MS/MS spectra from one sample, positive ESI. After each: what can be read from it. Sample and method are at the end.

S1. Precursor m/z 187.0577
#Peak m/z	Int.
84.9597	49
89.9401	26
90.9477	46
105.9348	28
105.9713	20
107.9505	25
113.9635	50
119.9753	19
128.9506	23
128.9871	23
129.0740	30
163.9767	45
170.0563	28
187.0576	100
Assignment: Ion formula probably C6H12NaO5+. This spectrum alone may not be enough to confirm it. Much of the strong signal is not assigned to this ion. Observed at 0.4 min.

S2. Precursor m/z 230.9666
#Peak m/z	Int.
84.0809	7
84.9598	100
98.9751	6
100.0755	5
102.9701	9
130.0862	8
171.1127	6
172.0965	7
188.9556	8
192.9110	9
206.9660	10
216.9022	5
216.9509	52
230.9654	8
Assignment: Likely inorganic or metal-containing ion. Observed at 0.4 min.

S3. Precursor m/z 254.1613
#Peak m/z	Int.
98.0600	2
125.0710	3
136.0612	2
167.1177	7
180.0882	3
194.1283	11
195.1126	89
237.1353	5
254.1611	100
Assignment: Tentatively Verpacamide A, NC(N)=NCCCC1NC(=O)C2CCCN2C1=O or a related isomer (C11H19N5O2, [M+H]+). Class: Carboxylic acids and derivatives. Observed at 0.4 min.
Structure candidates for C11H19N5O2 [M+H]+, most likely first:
  Verpacamide A, NC(N)=NCCCC1NC(=O)C2CCCN2C1=O, p=60%
  none of these, p=40%
Assigned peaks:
  167.1177 C9H15N2O+ (loss of C2H5N3O)
  194.1283 C10H16N3O+ (loss of CH4N2O)
  195.1126 C10H15N2O2+ (loss of CH5N3)
  237.1353 C11H17N4O2+ (loss of NH3)
  254.1611 C11H20N5O2+ (precursor)

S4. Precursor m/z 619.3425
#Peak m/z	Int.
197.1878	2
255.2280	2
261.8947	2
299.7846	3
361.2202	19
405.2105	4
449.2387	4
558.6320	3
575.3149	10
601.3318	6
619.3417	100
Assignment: Ion formula probably C28H48N6NaO8+. Observed at 2.5 min.
Assigned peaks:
  255.2280 C12H27N6+
  449.2387 C22H33N4O6+
  575.3149 C26H44N6NaO7+ (loss of C2H4O)
  601.3318 C28H46N6NaO7+ (loss of H2O)
  619.3417 C28H48N6NaO8+ (precursor)

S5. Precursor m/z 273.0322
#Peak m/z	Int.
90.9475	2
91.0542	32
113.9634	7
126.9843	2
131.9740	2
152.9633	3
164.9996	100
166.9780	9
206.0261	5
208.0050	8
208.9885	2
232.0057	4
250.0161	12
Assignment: Reads as iron adduct ion (FeC12H13N2O2+). Observed at 2.8 min.

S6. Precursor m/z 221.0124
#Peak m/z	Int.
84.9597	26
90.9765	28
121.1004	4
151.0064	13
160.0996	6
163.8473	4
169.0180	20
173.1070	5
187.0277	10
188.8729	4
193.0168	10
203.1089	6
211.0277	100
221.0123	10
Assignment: Reads as calcium adduct ion (CaC9H9O4+). Observed at 2.8 min.

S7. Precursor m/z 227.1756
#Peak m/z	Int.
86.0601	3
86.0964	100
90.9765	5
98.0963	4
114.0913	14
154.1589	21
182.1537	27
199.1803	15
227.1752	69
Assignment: Tentatively Cyclo(L-leucyl-leucyl), CC(C)CC1NC(=O)C(CC(C)C)NC1=O or a related isomer (C12H22N2O2, [M+H]+). Observed at 2.8 min.
Structure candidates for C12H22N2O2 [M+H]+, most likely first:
  Cyclo(L-leucyl-leucyl), CC(C)CC1NC(=O)C(CC(C)C)NC1=O, p=51%
  Cyclo-(Leu-Ile), CCC(C)C1N=C(O)C(CC(C)C)N=C1O, p=4%
  none of these, p=45%
Assigned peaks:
  86.0964 C5H12N+
  114.0913 C6H12NO+
  154.1589 C10H20N+ (loss of C2H3NO2)
  182.1537 C11H20NO+ (loss of CH3NO)
  199.1803 C11H23N2O+ (loss of CO)
  227.1752 C12H23N2O2+ (precursor)

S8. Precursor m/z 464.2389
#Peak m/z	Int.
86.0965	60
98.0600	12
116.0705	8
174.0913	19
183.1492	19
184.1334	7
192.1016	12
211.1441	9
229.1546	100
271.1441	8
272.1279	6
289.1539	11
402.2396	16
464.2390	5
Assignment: Likely formula C23H33N3O7 ([M+H]+, ion C23H34N3O7+). Observed at 3.1 min.
Assigned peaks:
  86.0965 C5H12N+
  98.0600 C5H8NO+
  116.0705 C5H10NO2+
  174.0913 C11H12NO+
  183.1492 C10H19N2O+
  184.1334 C10H18NO2+
  192.1016 C11H14NO2+
  211.1441 C11H19N2O2+
  229.1546 C11H21N2O3+
  271.1441 C16H19N2O2+
  272.1279 C16H18NO3+
  289.1539 C16H21N2O3+
  402.2396 C22H32N3O4+ (loss of CH2O3)
  464.2390 C23H34N3O7+ (precursor)

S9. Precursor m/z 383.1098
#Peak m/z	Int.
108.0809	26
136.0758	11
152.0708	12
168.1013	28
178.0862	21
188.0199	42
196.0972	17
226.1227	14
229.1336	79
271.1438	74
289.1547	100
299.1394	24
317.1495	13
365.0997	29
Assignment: Likely formula C17H22N2O4S2 ([M+H]+, ion C17H23N2O4S2+). Observed at 3.3 min.
Assigned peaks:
  108.0809 C7H10N+
  136.0758 C8H10NO+
  152.0708 C8H10NO2+
  168.1013 C9H14NO2+
  178.0862 C10H12NO2+
  188.0199 C7H10NOS2+
  196.0972 C10H14NO3+
  226.1227 C15H16NO+
  229.1336 C14H17N2O+
  271.1438 C16H19N2O2+
  289.1547 C16H21N2O3+ (loss of CH2OS2)
  299.1394 C17H19N2O3+ (loss of H4OS2)
  317.1495 C17H21N2O4+ (loss of H2S2)
  365.0997 C17H21N2O3S2+ (loss of H2O)

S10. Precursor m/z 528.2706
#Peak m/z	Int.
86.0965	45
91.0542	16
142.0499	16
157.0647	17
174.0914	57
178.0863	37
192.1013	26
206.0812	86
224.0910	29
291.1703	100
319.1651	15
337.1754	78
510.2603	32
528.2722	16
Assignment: Likely formula C28H37N3O7 ([M+H]+, ion C28H38N3O7+). Observed at 3.5 min.
Assigned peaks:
  86.0965 C5H12N+
  91.0542 C7H7+
  142.0499 C6H8NO3+
  157.0647 C11H9O+
  174.0914 C11H12NO+
  178.0863 C10H12NO2+
  192.1013 C11H14NO2+
  206.0812 C11H12NO3+
  224.0910 C11H14NO4+
  291.1703 C16H23N2O3+
  319.1651 C17H23N2O4+
  337.1754 C17H25N2O5+
  510.2603 C28H36N3O6+ (loss of H2O)
  528.2722 C28H38N3O7+ (precursor)

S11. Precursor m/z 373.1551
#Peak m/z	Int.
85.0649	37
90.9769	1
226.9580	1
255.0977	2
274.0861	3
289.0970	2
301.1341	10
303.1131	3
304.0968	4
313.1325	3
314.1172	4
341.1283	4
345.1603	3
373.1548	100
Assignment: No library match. Tentative formulas, best first: C23H21N2O3+ (87% of fragment height). Top candidate: [M+H]+ of C23H20N2O3. Assuming C23H21N2O3+: fragments: 345.1603 C22H21N2O2+, 341.1283 C22H17N2O2+, 314.1172 C21H16NO2+, 313.1325 C21H17N2O+, 304.0968 C19H14NO3+, 303.1131 C19H15N2O2+, 301.1341 C20H17N2O+, 289.0970 C18H13N2O2+, 274.0861 C18H12NO2+, 85.0649 C5H9O+. Mass differences fit CH4O to 341.1283. Observed at 3.6 min.

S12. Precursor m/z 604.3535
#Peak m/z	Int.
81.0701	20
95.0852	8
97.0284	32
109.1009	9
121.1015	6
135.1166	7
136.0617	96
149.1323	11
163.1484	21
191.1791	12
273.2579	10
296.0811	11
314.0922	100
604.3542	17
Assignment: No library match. No formula scored well. Small ions: 163.1484 C12H19+, 149.1323 C11H17+, 136.0617 C5H6N5+, 135.1166 C10H15+, 121.1015 C9H13+, 109.1009 C8H13+, 97.0284 C5H5O2+, 95.0852 C7H11+, 81.0701 C6H9+. Observed at 3.8 min.

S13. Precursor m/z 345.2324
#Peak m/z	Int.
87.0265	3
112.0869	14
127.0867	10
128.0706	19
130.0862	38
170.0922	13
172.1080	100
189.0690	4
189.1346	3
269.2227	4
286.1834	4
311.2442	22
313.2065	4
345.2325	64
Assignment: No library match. Tentative formulas, best first: C16H33N4O2S+ (92% of fragment height). Top candidate: [M+H]+ of C16H32N4O2S. Assuming C16H33N4O2S+: fragments: 313.2065 C15H29N4OS+, 311.2442 C16H31N4O2+, 286.1834 C15H28NO2S+, 269.2227 C15H29N2O2+, 172.1080 C7H14N3O2+, 170.0922 C7H12N3O2+, 130.0862 C6H12NO2+, 128.0706 C6H10NO2+, 127.0867 C6H11N2O+, 112.0869 C5H10N3+. Mass differences fit H2S to 311.2442. Observed at 3.9 min.

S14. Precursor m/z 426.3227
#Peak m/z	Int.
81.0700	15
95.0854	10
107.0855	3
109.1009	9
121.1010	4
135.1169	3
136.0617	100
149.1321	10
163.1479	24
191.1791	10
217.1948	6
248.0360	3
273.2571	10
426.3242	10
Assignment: Ion formula probably C25H40N5O+. Observed at 4.0 min.
Assigned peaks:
  81.0700 C6H9+
  95.0854 C7H11+
  109.1009 C8H13+
  121.1010 C9H13+
  136.0617 C5H6N5+
  149.1321 C11H17+
  163.1479 C12H19+
  191.1791 C14H23+
  217.1948 C16H25+
  273.2571 C20H33+
  426.3242 C25H40N5O+ (precursor)

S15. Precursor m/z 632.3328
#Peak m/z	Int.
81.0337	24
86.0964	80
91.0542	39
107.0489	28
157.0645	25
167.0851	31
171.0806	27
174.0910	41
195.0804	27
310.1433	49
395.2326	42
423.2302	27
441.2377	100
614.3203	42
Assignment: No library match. Tentative formulas, best first: C36H46N3O7+ (100% of fragment height). Top candidate: [M+H]+ of C36H45N3O7. Assuming C36H46N3O7+: peaks explained: 614.3203 C36H44N3O6+, 441.2377 C25H33N2O5+, 395.2326 C24H31N2O3+, 310.1433 C19H20NO3+, 195.0804 C14H11O+, 174.0910 C11H12NO+, 171.0806 C12H11O+, 167.0851 C13H11+, 157.0645 C11H9O+, 107.0489 C7H7O+, 91.0542 C7H7+, 86.0964 C5H12N+, 81.0337 C5H5O+. Mass differences fit H2O to 614.3203. Observed at 4.2 min.

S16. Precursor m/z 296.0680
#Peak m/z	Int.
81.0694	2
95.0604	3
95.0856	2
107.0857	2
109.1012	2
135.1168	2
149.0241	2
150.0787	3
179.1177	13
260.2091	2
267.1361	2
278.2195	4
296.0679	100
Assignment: Composition C18H11NNaO2+; not identified further. Another ion of the same compound would help confirm this. Observed at 4.2 min.

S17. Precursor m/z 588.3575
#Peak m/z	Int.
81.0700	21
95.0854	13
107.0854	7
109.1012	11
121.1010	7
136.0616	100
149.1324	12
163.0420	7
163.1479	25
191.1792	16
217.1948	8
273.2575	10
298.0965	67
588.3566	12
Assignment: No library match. Tentative formulas, best first: C31H50N5O4S+ (100% of fragment height). Small ions: 163.1479 C12H19+, 149.1324 C11H17+, 136.0616 C5H6N5+, 121.1010 C9H13+, 109.1012 C8H13+, 107.0854 C8H11+, 95.0854 C7H11+, 81.0700 C6H9+. Observed at 4.2 min.

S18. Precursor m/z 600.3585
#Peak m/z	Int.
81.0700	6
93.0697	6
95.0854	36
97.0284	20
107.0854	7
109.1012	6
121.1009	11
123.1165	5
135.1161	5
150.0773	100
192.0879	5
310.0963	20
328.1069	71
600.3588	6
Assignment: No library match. No formula scored well. Small ions: 150.0773 C6H8N5+, 135.1161 C10H15+, 121.1009 C9H13+, 109.1012 C8H13+, 107.0854 C8H11+, 97.0284 C5H5O2+, 95.0854 C7H11+, 93.0697 C7H9+, 81.0700 C6H9+. Observed at 4.4 min.

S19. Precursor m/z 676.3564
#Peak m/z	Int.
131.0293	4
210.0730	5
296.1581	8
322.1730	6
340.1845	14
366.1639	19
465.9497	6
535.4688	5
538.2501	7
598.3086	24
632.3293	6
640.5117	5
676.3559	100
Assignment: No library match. Tentative formulas, best first: C36H51N3NaO8+ (74% of fragment height). Mass differences fit C6H6 to 598.3086. Observed at 4.6 min.

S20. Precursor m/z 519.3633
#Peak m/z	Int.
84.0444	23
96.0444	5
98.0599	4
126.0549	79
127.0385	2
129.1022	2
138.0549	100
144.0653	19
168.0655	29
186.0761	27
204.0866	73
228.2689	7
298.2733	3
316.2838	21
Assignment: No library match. No formula scored well. Mass differences fit C8H13NO5 to 316.2838. Small ions: 168.0655 C8H10NO3+, 144.0653 C6H10NO3+, 138.0549 C7H8NO2+, 126.0549 C6H8NO2+, 84.0444 C4H6NO+. Observed at 4.8 min.

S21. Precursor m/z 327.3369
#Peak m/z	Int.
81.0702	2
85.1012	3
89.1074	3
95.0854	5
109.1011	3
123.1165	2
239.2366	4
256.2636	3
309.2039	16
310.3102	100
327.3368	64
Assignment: Likely formula C20H42N2O ([M+H]+, ion C20H43N2O+). Class: Fatty Acyls. Observed at 4.8 min.
Structure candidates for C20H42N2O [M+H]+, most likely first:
  palmitoylputrescine, CCCCCCCCCCCCCCCC(=O)NCCCCN, p=30%
  N-(2-aminoethyl)octadecanamide, CCCCCCCCCCCCCCCCCC(=O)NCCN, p=4%
  none of these, p=66%
Assigned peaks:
  95.0854 C7H11+
  310.3102 C20H40NO+ (loss of NH3)
  327.3368 C20H43N2O+ (precursor)

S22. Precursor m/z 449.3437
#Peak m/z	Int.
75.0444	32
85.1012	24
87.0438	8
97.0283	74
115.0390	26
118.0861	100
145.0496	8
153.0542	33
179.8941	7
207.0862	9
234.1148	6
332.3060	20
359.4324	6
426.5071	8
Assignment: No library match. No formula scored well. Small ions: 145.0496 C6H9O4+, 118.0861 C5H12NO2+, 115.0390 C5H7O3+, 97.0283 C5H5O2+, 87.0438 C4H7O2+, 85.1012 C6H13+, 75.0444 C3H7O2+. Observed at 5.0 min.

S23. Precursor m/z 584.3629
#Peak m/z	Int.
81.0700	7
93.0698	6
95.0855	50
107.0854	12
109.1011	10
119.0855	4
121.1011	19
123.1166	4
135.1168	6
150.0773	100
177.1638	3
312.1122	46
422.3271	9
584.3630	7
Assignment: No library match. No formula scored well. Small ions: 150.0773 C6H8N5+, 135.1168 C10H15+, 121.1011 C9H13+, 109.1011 C8H13+, 107.0854 C8H11+, 95.0855 C7H11+, 93.0698 C7H9+, 81.0700 C6H9+. Observed at 5.0 min.

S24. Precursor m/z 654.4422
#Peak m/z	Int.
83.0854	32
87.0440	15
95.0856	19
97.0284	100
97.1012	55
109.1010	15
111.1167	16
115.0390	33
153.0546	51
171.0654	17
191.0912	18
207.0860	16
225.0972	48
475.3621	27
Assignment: Likely formula C32H60O12 ([M+NH4]+, ion C32H64NO12+). Observed at 5.1 min.
Structure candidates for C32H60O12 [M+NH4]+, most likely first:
  CCCCCCCCCCCCCCCCCCCC(=O)OCC1OC(OC2C(CO)OC(O)C(O)C2O)C(O)C(O)C1O, p=15%
  Physordinose b, CCCCCCCCCCCC(=O)OC1C(OC2(CO)OC(CO)C(O)C2OCC(C)C)OC(CO)C(O)C1OCC(C)C, p=10%
  CCCCCCCCCCCCCCCCCCCC(=O)OCC1(OC2OC(CO)C(O)C(O)C2O)OC(CO)C(O)C1O, p=6%
  CCCCCCCCCCCCCCCCCCCC(=O)OCC1OC(O)C(O)C(O)C1OC1OC(CO)C(O)C(O)C1O, p=5%
  CCCCCCCCCCCCCCCCCCCC(=O)OC1C(O)C(O)C(O)C(O)C1OC1OC(CO)C(O)C(O)C1O, p=5%
  none of these, p=59%
Assigned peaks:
  83.0854 C6H11+
  87.0440 C4H7O2+
  95.0856 C7H11+
  97.0284 C5H5O2+
  97.1012 C7H13+
  109.1010 C8H13+
  111.1167 C8H15+
  115.0390 C5H7O3+
  153.0546 C8H9O3+
  171.0654 C8H11O4+
  191.0912 C8H15O5+
  207.0860 C8H15O6+
  225.0972 C8H17O7+
  475.3621 C26H51O7+

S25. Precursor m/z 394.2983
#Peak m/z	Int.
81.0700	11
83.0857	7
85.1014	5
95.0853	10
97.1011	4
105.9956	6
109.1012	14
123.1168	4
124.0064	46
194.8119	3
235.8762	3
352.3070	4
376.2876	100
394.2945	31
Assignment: Ion formula probably C20H44NO4S+. Observed at 5.2 min.
Structure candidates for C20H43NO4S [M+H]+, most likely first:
  2-(2-hydroxyoctadecylamino)ethanesulfonic acid, CCCCCCCCCCCCCCCCC(O)CNCCS(=O)(=O)O, p=11%
  none of these, p=89%
Assigned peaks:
  81.0700 C6H9+
  83.0857 C6H11+
  85.1014 C6H13+
  95.0853 C7H11+
  105.9956 C2H4NO2S+
  109.1012 C8H13+
  123.1168 C9H15+
  124.0064 C2H6NO3S+
  376.2876 C20H42NO3S+ (loss of H2O)
  394.2945 C20H44NO4S+ (precursor)

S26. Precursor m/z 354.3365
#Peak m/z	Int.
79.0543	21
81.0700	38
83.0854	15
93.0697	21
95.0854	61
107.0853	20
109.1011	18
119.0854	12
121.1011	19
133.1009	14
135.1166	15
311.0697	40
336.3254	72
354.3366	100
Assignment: Likely formula C22H43NO2 ([M+H]+, ion C22H44NO2+). Observed at 5.2 min.
Assigned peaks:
  79.0543 C6H7+
  81.0700 C6H9+
  83.0854 C6H11+
  93.0697 C7H9+
  95.0854 C7H11+
  107.0853 C8H11+
  109.1011 C8H13+
  119.0854 C9H11+
  121.1011 C9H13+
  133.1009 C10H13+
  135.1166 C10H15+
  336.3254 C22H42NO+ (loss of H2O)
  354.3366 C22H44NO2+ (precursor)

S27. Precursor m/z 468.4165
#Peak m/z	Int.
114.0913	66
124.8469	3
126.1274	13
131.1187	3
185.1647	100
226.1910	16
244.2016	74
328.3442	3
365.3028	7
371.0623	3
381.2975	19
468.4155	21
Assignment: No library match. Tentative formulas, best first: C27H54N3O3+ (89% of fragment height). Top candidate: [M+H]+ of C27H53N3O3. Assuming C27H54N3O3+: peaks explained: 244.2016 C12H26N3O2+, 226.1910 C12H24N3O+, 185.1647 C10H21N2O+, 126.1274 C8H16N+, 114.0913 C6H12NO+. Observed at 5.2 min.

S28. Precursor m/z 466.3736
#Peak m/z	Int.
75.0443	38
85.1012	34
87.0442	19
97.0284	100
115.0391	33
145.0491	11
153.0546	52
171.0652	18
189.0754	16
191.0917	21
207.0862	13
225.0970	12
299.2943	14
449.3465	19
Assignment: Ion formula probably C24H52NO7+. Observed at 5.6 min.
Structure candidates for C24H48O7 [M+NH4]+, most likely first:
  2-(hydroxymethyl)-6-(3-hydroxyoctadecoxy)oxane-3,4,5-triol, CCCCCCCCCCCCCCCC(O)CCOC1OC(CO)C(O)C(O)C1O, p=13%
  CCCCCCCCCCCCCCCCOCC(O)COC1OC(CO)C(O)C1O, p=12%
  CCCCCCCCCCCCCCCCOCC(O)COC1C(O)C(O)C(O)C1O, p=9%
  2-(2-hexadecoxyethoxy)-6-(hydroxymethyl)oxane-3,4,5-triol, CCCCCCCCCCCCCCCCOCCOC1OC(CO)C(O)C(O)C1O, p=7%
  octadecyl (2R,3S,4R,5R)-2,3,4,5,6-pentahydroxyhexanoate, CCCCCCCCCCCCCCCCCCOC(=O)C(O)C(O)C(O)C(O)CO, p=6%
  none of these, p=53%
Assigned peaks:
  75.0443 C3H7O2+
  85.1012 C6H13+
  87.0442 C4H7O2+
  97.0284 C5H5O2+
  115.0391 C5H7O3+
  145.0491 C6H9O4+
  153.0546 C8H9O3+
  171.0652 C8H11O4+
  189.0754 C8H13O5+
  191.0917 C8H15O5+
  207.0862 C8H15O6+
  225.0970 C8H17O7+
  299.2943 C19H39O2+
  449.3465 C24H49O7+ (loss of NH3)

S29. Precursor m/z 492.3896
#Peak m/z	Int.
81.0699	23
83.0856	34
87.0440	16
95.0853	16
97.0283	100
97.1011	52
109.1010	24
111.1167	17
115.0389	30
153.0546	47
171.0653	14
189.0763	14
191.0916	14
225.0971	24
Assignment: Ion formula probably C26H54NO7+. Observed at 5.7 min.
Assigned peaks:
  81.0699 C6H9+
  83.0856 C6H11+
  87.0440 C4H7O2+
  95.0853 C7H11+
  97.0283 C5H5O2+
  97.1011 C7H13+
  109.1010 C8H13+
  111.1167 C8H15+
  115.0389 C5H7O3+
  153.0546 C8H9O3+
  171.0653 C8H11O4+
  189.0763 C8H13O5+
  191.0916 C8H15O5+
  225.0971 C8H17O7+

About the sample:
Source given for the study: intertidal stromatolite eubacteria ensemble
Instrument: Q Exactive
Preparation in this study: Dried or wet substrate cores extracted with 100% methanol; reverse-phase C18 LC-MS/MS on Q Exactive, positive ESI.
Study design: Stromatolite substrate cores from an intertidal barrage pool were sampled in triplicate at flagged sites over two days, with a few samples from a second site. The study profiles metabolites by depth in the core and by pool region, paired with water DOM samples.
Material: stromatolite substrate core
Time: day 2
Extract: methanol (100%)
Core depth: bottom
Setting: Lower of pool
Method: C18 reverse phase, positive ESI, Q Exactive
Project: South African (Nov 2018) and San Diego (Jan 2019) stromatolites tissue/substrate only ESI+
